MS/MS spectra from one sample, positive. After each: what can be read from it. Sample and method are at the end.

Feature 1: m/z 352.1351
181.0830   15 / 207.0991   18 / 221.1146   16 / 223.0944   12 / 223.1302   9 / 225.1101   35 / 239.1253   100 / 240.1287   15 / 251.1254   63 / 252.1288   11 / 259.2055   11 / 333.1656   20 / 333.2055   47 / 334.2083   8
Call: Ion formula probably C15H23NNaO7+. (p = 0.59). It comes off at 3.8 min.
Annotated peaks: 181.0830 C8H14NaO3+; 207.0991 C10H16NaO3+; 221.1146 C11H18NaO3+; 223.0944 C10H16NaO4+; 223.1302 C11H20NaO3+; 225.1101 C10H18NaO4+; 239.1253 C11H20NaO4+; 251.1254 C12H20NaO4+

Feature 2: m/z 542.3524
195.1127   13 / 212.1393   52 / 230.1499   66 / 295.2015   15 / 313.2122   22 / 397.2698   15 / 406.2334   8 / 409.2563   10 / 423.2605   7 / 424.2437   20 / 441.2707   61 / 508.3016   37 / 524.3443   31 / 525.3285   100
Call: Ion formula probably C26H48N5O7+. (p = 0.83). It comes off at 3.9 min.
Structure candidates for C26H47N5O7 [M+H]+, most likely first: CCCCCCCCCC(O)CC(=O)NC(CC(N)=O)C(=O)NC(CCC(N)=O)C(=O)NC(C=O)C(C)C, p=33%; none of these, p=67%
Annotated peaks: 195.1127 C10H15N2O2+; 212.1393 C10H18N3O2+; 230.1499 C10H20N3O3+; 295.2015 C16H27N2O3+; 313.2122 C16H29N2O4+; 397.2698 C21H37N2O5+; 423.2605 C21H35N4O5+; 424.2437 C21H34N3O6+; 441.2707 C21H37N4O6+; 524.3443 C26H46N5O6+; 525.3285 C26H45N4O7+

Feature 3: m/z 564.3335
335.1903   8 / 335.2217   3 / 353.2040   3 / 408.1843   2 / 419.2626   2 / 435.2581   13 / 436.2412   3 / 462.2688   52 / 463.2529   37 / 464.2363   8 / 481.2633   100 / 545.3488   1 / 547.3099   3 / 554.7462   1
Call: Ion formula probably C26H47N5NaO7+. Another ion of the same compound would help confirm this. (p = 0.81). It comes off at 3.9 min.
Annotated peaks: 335.1903 C11H28N4NaO6+; 464.2363 C21H35N3NaO7+

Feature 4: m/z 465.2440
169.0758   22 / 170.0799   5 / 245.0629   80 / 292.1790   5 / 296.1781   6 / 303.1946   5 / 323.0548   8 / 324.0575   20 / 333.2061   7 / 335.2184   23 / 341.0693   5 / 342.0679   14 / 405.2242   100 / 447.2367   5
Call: Ion formula probably C23H38NaO8+. (p = 0.81). It comes off at 3.9 min.
Annotated peaks: 245.0629 C8H14NaO7+; 303.1946 C19H27O3+; 333.2061 C20H29O4+; 335.2184 C18H32NaO4+; 405.2242 C21H34NaO6+

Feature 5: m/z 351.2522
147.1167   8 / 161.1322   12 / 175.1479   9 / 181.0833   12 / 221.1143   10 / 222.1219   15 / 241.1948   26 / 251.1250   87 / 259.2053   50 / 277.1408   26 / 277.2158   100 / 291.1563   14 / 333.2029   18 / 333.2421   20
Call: Ion formula probably C21H35O4+. (p = 0.83). It comes off at 3.9 min.
Annotated peaks: 147.1167 C11H15+; 161.1322 C12H17+; 175.1479 C13H19+; 241.1948 C18H25+; 259.2053 C18H27O+; 277.2158 C18H29O2+; 333.2421 C21H33O3+

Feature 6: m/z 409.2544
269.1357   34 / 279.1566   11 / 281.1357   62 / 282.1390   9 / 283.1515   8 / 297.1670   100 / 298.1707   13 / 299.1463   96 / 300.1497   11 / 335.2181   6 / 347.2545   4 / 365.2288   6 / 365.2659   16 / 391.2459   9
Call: Ion C21H38NaO6+, likely [M+Na]+ of C21H38O6; structure open. (p = 0.79). It comes off at 3.9 min.
Annotated peaks: 269.1357 C12H22NaO5+; 279.1566 C14H24NaO4+; 281.1357 C13H22NaO5+; 283.1515 C13H24NaO5+; 297.1670 C14H26NaO5+; 299.1463 C13H24NaO6+; 335.2181 C18H32NaO4+; 347.2545 C20H36NaO3+; 365.2288 C19H34NaO5+; 365.2659 C20H38NaO4+; 391.2459 C21H36NaO5+

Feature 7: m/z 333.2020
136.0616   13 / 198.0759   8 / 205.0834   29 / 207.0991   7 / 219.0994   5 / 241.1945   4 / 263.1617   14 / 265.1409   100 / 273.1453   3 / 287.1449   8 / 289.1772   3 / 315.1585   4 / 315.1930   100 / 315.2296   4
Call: Neutral losses: H2O to 315.1930, C5H8 to 265.1409. Ranked ion formulas (unconfirmed): C16H25N6O2+, score 0.58; C18H30NaO4+, score 0.42. Top candidate: [M+H]+ of C16H24N6O2. Under C16H25N6O2+: fragments: 315.1930 C16H23N6O+, 265.1409 C11H17N6O2+, 263.1617 C12H19N6O+, 219.0994 C9H11N6O+, 207.0991 C8H11N6O+, 205.0834 C8H9N6O+, 136.0616 C5H6N5+. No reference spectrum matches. It comes off at 4.0 min.

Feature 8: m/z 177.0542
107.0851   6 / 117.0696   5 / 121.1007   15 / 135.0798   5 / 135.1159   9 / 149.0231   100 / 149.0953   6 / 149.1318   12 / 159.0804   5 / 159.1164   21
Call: Likely Monoethyl phthalate, CCOC(=O)c1ccccc1C(=O)O or a close isomer (C10H10O4, [M+H-H2O]+). (p = 0.74). It comes off at 4.0 min.
Structure candidates for C10H10O4 [M+H-H2O]+, most likely first: Monoethyl phthalate, CCOC(=O)c1ccccc1C(=O)O, p=32%; none of these, p=68%
Annotated peaks: 149.0231 C8H5O3+

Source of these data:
Organism: Aspergillus sp. 3G and Phellinus noxius
MS platform: LTQ Orbitrap Elite
Preparation in this study: Coculture extract analysed by LC-MS/MS on an LTQ Orbitrap Elite in positive mode.
Treatment: co-culture with Phellinus noxius
Method: positive mode, LTQ Orbitrap Elite
Strain: 3G
Title: Aspergillus 3G cocultured with Phellinus noxius
